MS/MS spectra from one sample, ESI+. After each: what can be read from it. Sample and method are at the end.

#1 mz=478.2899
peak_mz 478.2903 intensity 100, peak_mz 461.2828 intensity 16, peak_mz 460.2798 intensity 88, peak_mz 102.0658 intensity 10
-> C25H40N3O6+; most likely C25H39N3O6 as [M+H]+. No structure assigned. Estimated probability 0.88. tR 8.4 min.
Peak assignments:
478.2903 = C25H40N3O6+ (precursor)
460.2798 = C25H38N3O5+ (H2O lost)
102.0658 = C3H8N3O+

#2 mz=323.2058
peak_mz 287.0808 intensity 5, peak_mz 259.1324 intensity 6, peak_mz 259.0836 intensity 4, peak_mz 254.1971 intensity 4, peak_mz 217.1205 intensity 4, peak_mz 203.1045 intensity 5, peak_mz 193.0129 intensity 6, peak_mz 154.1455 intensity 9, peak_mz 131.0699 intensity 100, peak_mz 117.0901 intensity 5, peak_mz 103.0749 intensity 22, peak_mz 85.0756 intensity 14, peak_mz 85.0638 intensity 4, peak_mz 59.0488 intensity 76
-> C15H31O7+; most likely C15H30O7 as [M+H]+. No structure assigned. Estimated probability 0.83. tR 8.4 min.
Possible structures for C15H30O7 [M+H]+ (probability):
0.14 CC(O)COC(C)COC(C)COC(C)COC(C)C(=O)O (in silico)
0.86 other
Peak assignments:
131.0699 = C6H11O3+
117.0901 = C6H13O2+
103.0749 = C5H11O2+
85.0638 = C5H9O+
59.0488 = C3H7O+

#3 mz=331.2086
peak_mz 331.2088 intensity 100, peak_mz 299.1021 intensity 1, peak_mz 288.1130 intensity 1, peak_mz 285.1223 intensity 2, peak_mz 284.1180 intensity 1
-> Ion formula C15H32NaO6+; adduct and structure open. This ion alone may not settle the call. tR 8.2 min.

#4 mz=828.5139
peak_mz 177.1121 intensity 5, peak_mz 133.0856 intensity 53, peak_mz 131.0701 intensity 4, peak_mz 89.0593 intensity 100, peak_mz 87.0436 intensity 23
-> Likely OCCOCCOCCOCCOCCOCCOCCOCCOCCOCCOCCOCCOCCOCCOCCOCCOCCOCCO (C36H74O19, [M+NH4]+). Estimated probability 0.70. tR 8.4 min.
Possible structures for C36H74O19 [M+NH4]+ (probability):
0.70 OCCOCCOCCOCCOCCOCCOCCOCCOCCOCCOCCOCCOCCOCCOCCOCCOCCOCCO
0.30 other
Peak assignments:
177.1121 = C8H17O4+ from *CCOCCOCCOCCO
133.0856 = C6H13O3+ from *CCOCCOCCO
131.0701 = C6H11O3+
89.0593 = C4H9O2+ from *CCOCCO
87.0436 = C4H7O2+

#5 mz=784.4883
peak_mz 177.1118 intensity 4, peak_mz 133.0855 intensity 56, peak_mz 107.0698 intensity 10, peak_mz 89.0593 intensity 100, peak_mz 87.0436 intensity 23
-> Likely HO-PEG17-OH, OCCOCCOCCOCCOCCOCCOCCOCCOCCOCCOCCOCCOCCOCCOCCOCCOCCO (C34H70O18, [M+NH4]+). Estimated probability 0.86. tR 8.3 min.
Possible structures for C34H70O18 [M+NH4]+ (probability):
0.86 HO-PEG17-OH, OCCOCCOCCOCCOCCOCCOCCOCCOCCOCCOCCOCCOCCOCCOCCOCCOCCO
0.14 other
Peak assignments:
177.1118 = C8H17O4+ from *CCOCCOCCOCCO
133.0855 = C6H13O3+ from *CCOCCOCCO
107.0698 = C4H11O3+ from *OCCOCCO
89.0593 = C4H9O2+ from *CCOCCO
87.0436 = C4H7O2+

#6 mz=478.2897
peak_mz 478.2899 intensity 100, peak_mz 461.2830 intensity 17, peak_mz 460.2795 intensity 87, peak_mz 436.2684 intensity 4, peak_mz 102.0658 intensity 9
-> C25H40N3O6+; most likely C25H39N3O6 as [M+H]+. No structure assigned. Estimated probability 0.88. tR 8.4 min.
Peak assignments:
478.2899 = C25H40N3O6+ (precursor)
460.2795 = C25H38N3O5+ (H2O lost)
436.2684 = C24H38NO6+ (CH2N2 lost)
102.0658 = C3H8N3O+

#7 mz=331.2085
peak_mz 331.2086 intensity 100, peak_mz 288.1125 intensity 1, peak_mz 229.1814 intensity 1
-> Ion formula probably C15H32NaO6+. This ion alone may not settle the call. tR 8.3 min.

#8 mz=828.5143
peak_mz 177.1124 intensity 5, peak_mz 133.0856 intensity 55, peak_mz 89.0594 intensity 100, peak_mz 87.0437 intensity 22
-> Likely OCCOCCOCCOCCOCCOCCOCCOCCOCCOCCOCCOCCOCCOCCOCCOCCOCCOCCO (C36H74O19, [M+NH4]+). Estimated probability 0.70. tR 8.3 min.
Possible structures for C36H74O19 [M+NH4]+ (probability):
0.70 OCCOCCOCCOCCOCCOCCOCCOCCOCCOCCOCCOCCOCCOCCOCCOCCOCCOCCO
0.30 other
Peak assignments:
177.1124 = C8H17O4+ from *CCOCCOCCOCCO
133.0856 = C6H13O3+ from *CCOCCOCCO
89.0594 = C4H9O2+ from *CCOCCO
87.0437 = C4H7O2+

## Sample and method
Source given for the study: environmental samples
MS platform: Q Exactive
Preparation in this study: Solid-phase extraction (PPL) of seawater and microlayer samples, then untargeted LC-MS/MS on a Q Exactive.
This injection: extract: solid-phase extraction (PPL); setting: seaspray mesocosm; material: dissolved organic matter
Title: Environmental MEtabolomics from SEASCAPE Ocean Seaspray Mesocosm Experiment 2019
